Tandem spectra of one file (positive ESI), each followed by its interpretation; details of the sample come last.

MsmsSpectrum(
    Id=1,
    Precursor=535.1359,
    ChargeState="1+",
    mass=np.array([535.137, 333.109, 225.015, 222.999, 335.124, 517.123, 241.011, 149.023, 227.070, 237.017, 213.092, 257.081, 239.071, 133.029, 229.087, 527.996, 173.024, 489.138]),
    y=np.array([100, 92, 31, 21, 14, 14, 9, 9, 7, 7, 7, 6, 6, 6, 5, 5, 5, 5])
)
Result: No annotation. RT = 433 s

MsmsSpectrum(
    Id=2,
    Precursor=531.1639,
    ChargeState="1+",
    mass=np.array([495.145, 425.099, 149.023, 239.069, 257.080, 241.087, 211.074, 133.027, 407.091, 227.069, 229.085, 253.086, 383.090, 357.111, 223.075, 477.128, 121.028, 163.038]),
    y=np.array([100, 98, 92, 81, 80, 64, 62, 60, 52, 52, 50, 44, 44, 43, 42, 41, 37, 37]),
    ann=["", "C26H17O6+", "C8H5O3+", "C15H11O3+", "C15H13O4+", "", "C14H11O2+", "C8H5O2+", "", "C14H11O3+", "C14H13O3+", "C16H13O3+", "C24H15O5+", "C23H17O4+", "C15H11O2+", "", "C7H5O2+", "C9H7O3+"]
)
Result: Tentative composition C30H27O9+. RT = 434 s

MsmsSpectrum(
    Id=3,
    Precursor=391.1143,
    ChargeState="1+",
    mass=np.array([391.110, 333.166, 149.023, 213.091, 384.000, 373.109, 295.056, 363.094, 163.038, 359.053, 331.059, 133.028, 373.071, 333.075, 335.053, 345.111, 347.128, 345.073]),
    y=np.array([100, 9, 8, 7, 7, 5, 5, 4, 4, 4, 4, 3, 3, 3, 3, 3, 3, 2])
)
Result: Neutral losses: C2H6O to 345.073, C4H8 to 335.053. RT = 438 s

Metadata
Source given for the study: environmental samples
Mass spectrometer: LTQ Orbitrap Elite
Study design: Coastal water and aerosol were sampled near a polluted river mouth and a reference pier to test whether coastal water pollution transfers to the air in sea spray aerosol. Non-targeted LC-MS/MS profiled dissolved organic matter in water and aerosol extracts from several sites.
Sample metadata: material: aerosol; latitude and longitude as deposited: 32.87 N, 117.25 W; method: LC-MS/MS positive mode, LTQ Orbitrap Elite; setting: coastal air
Dataset: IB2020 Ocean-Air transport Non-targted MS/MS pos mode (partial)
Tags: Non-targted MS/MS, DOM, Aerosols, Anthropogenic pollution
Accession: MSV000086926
